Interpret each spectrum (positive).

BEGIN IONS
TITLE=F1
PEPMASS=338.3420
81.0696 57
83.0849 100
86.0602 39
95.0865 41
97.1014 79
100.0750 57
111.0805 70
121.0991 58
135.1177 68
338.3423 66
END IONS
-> Ion C22H44NO+, likely [M+H]+ of C22H43NO; structure open. Likely class: Fatty Acyls. (p = 0.94). Retention 6.1 min.
Assigned peaks: 338.3423 C22H44NO+ (precursor) | 111.0805 C7H11O+ | 100.0750 C5H10NO+ | 97.1014 C7H13+ | 86.0602 C4H8NO+ | 83.0849 C6H11+ | 81.0696 C6H9+

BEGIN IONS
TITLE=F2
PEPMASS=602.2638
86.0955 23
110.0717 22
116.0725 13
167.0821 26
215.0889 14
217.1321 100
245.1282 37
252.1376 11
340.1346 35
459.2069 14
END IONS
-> Ion C29H40N5O7S+, likely [M+H]+ of C29H39N5O7S; structure open. This scan alone may not settle the call. (p = 0.89). Retention 3.2 min.
Chance of each structure for C29H39N5O7S [M+H]+: CSCCC(NC(=O)C1CCC(=O)N1)C(=O)N1CCCC1C(=O)NC(Cc1ccccc1)C(=O)N1CCCC1C(=O)O (in silico) 18% | not listed 82%
Assigned peaks: 340.1346 C20H22NO2S+ | 245.1282 C14H17N2O2+ | 217.1321 C13H17N2O+ | 215.0889 C14H15S+ | 110.0717 C5H8N3+ | 86.0955 C5H12N+

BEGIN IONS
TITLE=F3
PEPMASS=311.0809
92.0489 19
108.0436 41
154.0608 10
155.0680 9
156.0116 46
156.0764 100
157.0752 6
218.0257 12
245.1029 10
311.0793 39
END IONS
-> Likely Sulfadimethoxine, COc1cc(NS(=O)(=O)c2ccc(N)cc2)nc(OC)n1 (C12H14N4O4S, [M+H]+). Likely class: Benzene and substituted derivatives. (p = 0.77). Retention 3.3 min.
Chance of each structure for C12H14N4O4S [M+H]+: Sulfadimethoxine, COc1cc(NS(=O)(=O)c2ccc(N)cc2)nc(OC)n1 77% | sulphamoprine, COc1cc(OC)nc(NS(=O)(=O)c2ccc(N)cc2)n1 9% | Sulfadoxine, COc1ncnc(NS(=O)(=O)c2ccc(N)cc2)c1OC 5% | not listed 9%
Assigned peaks: 311.0793 C12H15N4O4S+ (precursor) | 245.1029 C12H13N4O2+ (loss of H2O2S) | 218.0257 C11H8NO2S+ (loss of CH7N3O2) | 157.0752 C10H9N2+ | 156.0764 C6H10N3O2+ (*Nc1cc(OC)nc(OC)n1) | 156.0116 C6H6NO2S+ (*S(=O)(=O)c1ccc(N)cc1) | 154.0608 C6H8N3O2+ (*Nc1cc(OC)nc(OC)n1) | 108.0436 C6H6NO+ | 92.0489 C6H6N+ (*c1ccc(N)cc1)

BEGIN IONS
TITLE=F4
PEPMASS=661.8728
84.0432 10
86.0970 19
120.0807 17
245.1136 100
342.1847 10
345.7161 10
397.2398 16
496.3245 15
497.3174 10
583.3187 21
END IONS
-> Small ions: 120.0807 C8H10N+, 86.0970 C5H12N+. Commonly read as 120.0807 (phenylalanine immonium), 86.0970 (leucine or isoleucine immonium), though other structures fit. Retention 3.2 min.

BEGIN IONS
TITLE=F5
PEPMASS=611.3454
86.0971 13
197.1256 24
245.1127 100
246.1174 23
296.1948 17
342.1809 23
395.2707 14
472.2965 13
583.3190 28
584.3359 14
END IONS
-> Small ions: 86.0971 C5H12N+. Retention 3.2 min.

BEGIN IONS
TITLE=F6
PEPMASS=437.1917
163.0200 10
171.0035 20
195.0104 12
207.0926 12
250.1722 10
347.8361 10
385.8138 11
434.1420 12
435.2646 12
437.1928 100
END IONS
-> Tentative composition C24H30NaO6+. This scan alone may not settle the call. Retention 5.4 min.

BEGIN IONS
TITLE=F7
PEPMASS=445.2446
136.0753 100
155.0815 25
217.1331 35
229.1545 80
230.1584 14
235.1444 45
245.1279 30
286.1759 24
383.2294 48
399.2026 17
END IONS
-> Losses from the precursor: C2H6O to 399.2026. Formula candidates: C23H33N4O5+, score 0.17. Retention 3.1 min.

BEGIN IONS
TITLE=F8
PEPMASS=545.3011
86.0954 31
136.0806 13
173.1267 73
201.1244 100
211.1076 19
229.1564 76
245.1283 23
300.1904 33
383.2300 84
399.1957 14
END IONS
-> Small ions: 86.0954 C5H12N+. Commonly read as 86.0954 (leucine or isoleucine immonium), though other structures fit. Retention 3.3 min.

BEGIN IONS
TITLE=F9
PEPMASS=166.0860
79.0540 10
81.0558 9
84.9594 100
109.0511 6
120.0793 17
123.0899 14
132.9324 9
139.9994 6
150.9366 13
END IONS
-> Ion formula C9H12NO2+; adduct and structure open. Some main peaks are unassigned, so the spectrum may be mixed. Retention 5.2 min.

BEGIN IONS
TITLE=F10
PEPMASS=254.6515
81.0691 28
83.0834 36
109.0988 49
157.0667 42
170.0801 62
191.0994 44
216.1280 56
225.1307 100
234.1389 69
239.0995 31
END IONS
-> Unknown. Retention 5.9 min.

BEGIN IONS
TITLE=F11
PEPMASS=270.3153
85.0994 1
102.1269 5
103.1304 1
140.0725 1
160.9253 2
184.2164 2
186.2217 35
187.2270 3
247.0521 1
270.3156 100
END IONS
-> Ion formula C18H40N+; adduct and structure open. This scan alone may not settle the call. (p = 0.97). Retention 5.3 min.
Assigned peaks: 270.3156 C18H40N+ (precursor) | 186.2217 C12H28N+ (loss of C6H12) | 102.1269 C6H16N+

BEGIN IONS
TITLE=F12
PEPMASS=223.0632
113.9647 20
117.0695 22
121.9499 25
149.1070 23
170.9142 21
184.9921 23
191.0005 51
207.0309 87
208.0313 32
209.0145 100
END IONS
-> Tentative composition C9H19S3+. This scan alone may not settle the call. Some main peaks are unassigned, so the spectrum may be mixed. Retention 4.4 min.

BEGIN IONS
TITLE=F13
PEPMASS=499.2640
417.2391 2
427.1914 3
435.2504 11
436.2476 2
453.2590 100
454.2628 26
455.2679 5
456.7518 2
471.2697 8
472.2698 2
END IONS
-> Tentative composition C27H40NaO7+. This scan alone may not settle the call. (p = 0.70). Retention 4.9 min.
Assigned peaks: 471.2697 C26H40NaO6+ (loss of CO) | 453.2590 C26H38NaO5+ (loss of CH2O2) | 435.2504 C26H36NaO4+ (loss of CH2O2 + H2O)

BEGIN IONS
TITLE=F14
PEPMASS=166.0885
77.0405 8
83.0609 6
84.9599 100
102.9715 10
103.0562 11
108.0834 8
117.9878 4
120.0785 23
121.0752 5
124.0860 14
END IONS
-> No annotation. Retention 4.3 min.

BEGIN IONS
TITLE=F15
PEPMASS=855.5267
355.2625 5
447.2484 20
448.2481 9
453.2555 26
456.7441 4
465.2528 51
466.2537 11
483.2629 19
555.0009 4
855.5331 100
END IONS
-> Unassigned. Retention 4.9 min.

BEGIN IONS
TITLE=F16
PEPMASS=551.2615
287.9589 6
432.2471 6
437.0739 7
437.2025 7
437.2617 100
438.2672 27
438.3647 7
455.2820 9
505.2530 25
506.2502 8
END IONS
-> Tentative composition C30H40NaO8+. This scan alone may not settle the call. Some main peaks are unassigned, so the spectrum may be mixed. Retention 6.0 min.

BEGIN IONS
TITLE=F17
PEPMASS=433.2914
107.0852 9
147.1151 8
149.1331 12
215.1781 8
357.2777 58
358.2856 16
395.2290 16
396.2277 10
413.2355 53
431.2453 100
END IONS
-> Ion formula C24H42NaO5+; adduct and structure open. This ion alone may not settle the call. Some main peaks are unassigned, so the spectrum may be mixed. Retention 5.9 min.

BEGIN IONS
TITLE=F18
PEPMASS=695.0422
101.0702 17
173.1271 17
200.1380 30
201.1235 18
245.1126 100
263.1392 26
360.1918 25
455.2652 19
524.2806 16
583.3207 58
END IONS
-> Small ions: 101.0702 C4H9N2O+. Retention 3.4 min.

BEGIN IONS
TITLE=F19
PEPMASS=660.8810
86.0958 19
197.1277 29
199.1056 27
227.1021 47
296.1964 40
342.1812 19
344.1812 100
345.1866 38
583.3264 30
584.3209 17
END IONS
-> Small ions: 86.0958 C5H12N+. Commonly read as 86.0958 (leucine or isoleucine immonium), though other structures fit. Retention 3.4 min.

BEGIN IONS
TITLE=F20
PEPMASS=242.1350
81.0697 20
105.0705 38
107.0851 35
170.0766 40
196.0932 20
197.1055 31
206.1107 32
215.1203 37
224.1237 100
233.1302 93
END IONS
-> Losses from the precursor: H2O to 224.1237, C2H6O to 196.0932. Retention 4.8 min.

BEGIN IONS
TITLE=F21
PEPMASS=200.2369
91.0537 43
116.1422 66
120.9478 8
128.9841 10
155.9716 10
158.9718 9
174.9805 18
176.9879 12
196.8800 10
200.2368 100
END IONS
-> Ion formula C13H30N+; adduct and structure open. This scan alone may not settle the call. Retention 3.8 min.

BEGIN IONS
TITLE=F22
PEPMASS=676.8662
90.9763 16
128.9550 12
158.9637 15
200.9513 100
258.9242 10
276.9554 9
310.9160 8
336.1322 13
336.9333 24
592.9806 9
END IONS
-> Reads as inorganic or metal-containing ion. (p = 0.65). Retention 6.2 min.

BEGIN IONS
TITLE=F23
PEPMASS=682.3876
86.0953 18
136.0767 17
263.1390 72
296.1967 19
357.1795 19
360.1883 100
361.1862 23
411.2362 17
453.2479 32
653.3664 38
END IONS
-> Small ions: 86.0953 C5H12N+. Commonly read as 86.0953 (leucine or isoleucine immonium), though other structures fit. Retention 3.4 min.

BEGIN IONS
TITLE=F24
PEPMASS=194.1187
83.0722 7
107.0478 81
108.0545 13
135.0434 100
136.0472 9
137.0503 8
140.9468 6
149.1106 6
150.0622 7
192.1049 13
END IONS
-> Tentative composition C11H16NO2+. This scan alone may not settle the call. Retention 4.9 min.

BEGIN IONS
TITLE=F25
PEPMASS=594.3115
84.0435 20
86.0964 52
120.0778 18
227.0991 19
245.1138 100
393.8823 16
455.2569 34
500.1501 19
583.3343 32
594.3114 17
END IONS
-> Small ions: 86.0964 C5H12N+, 84.0435 C4H6NO+. Commonly read as 86.0964 (leucine or isoleucine immonium), 84.0435 (glutamate or glutamine fragment), though other structures fit. Retention 3.4 min.

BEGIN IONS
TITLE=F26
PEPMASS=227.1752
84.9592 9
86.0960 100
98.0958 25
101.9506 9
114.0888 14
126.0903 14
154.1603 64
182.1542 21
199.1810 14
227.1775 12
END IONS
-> Ion formula C12H23N2O2+; adduct and structure open. Likely class: Carboxylic acids and derivatives. This scan alone may not settle the call. (p = 0.97). Retention 3.2 min.
Chance of each structure: Leucylleucine, CC(C)CC(N)C(=O)NC(CC(C)C)C(=O)O as [M+H-H2O]+ 10% | Cyclo(L-leucyl-leucyl), CC(C)CC1NC(=O)C(CC(C)C)NC1=O as [M+H]+ 6% | Cyclo-(Leu-Ile), CCC(C)C1N=C(O)C(CC(C)C)N=C1O as [M+H]+ 5% | not listed 79%
Assigned peaks: 199.1810 C11H23N2O+ (loss of CO) | 182.1542 C11H20NO+ (loss of CH3NO) | 126.0903 C7H12NO+ | 98.0958 C6H12N+ | 86.0960 C5H12N+

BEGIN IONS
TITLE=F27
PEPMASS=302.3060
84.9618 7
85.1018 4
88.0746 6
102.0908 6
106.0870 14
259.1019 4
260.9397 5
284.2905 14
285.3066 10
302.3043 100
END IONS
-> Ion C18H40NO2+, likely [M+H]+ of C18H39NO2; structure open. Retention 5.0 min.

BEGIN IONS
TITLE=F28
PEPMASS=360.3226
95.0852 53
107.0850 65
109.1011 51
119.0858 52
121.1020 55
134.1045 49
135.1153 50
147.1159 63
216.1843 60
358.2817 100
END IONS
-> Tentative composition C22H43NNaO+. This ion alone may not settle the call. Retention 5.9 min.

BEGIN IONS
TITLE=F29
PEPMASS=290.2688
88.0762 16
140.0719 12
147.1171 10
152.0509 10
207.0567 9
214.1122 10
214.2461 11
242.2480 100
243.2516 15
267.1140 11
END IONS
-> Tentative composition C16H36NO3+. (p = 0.80). Retention 4.4 min.
Assigned peaks: 242.2480 C15H32NO+ (loss of CH4O2) | 147.1171 C11H15+ | 88.0762 C4H10NO+

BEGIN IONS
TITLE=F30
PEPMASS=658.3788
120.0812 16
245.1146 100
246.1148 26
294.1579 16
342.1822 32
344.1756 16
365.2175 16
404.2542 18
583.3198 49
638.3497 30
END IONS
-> Small ions: 120.0812 C8H10N+. Commonly read as 120.0812 (phenylalanine immonium), though other structures fit. Retention 3.5 min.

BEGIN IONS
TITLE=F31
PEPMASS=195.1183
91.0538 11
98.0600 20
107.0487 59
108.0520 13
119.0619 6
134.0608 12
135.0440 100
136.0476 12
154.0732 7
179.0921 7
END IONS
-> Small ions: 91.0538 C7H7+. Retention 5.1 min.

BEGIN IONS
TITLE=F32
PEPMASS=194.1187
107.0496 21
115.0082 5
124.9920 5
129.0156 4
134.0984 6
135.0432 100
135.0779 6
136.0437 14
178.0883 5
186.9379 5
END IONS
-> Ion formula C11H16NO2+; adduct and structure open. This scan alone may not settle the call. (p = 0.90). Retention 4.5 min.
Chance of each structure: (4-carboxyphenyl)methyl-trimethylazanium, C[N+](C)(C)Cc1ccc(C(=O)O)cc1 as [M]+ 11% | 2-phenyl-2-(trimethylazaniumyl)acetate, C[N+](C)(C)C(C(=O)[O-])c1ccccc1 as [M+H]+ 3% | C[N+](C)(C)CC(=O)c1ccc(O)cc1 as [M]+ (in silico) 3% | not listed 83%
Assigned peaks: 135.0432 C8H7O2+ (loss of C3H9N) | 107.0496 C7H7O+ (loss of C4H9NO)

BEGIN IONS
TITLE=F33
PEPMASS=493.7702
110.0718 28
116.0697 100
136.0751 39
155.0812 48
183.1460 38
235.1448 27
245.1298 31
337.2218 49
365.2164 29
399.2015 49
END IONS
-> Small ions: 116.0697 C5H10NO2+. Retention 3.1 min.

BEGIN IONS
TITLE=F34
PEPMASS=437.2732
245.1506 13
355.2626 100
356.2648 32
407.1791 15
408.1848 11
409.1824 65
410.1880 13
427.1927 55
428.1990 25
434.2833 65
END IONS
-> Tentative composition C25H41O4S+. This scan alone may not settle the call. Some main peaks are unassigned, so the spectrum may be mixed. Retention 4.8 min.

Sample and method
Mass spectrometer: maXis
Study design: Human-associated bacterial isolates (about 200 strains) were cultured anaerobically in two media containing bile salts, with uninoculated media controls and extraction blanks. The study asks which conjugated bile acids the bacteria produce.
Medium: reinforced clostridial medium with bile salts
Run type: medium control
Extract: methanol
Time: 72 h anaerobic incubation
Strain: Bacteroides sp. 9_1_42FAA
Method: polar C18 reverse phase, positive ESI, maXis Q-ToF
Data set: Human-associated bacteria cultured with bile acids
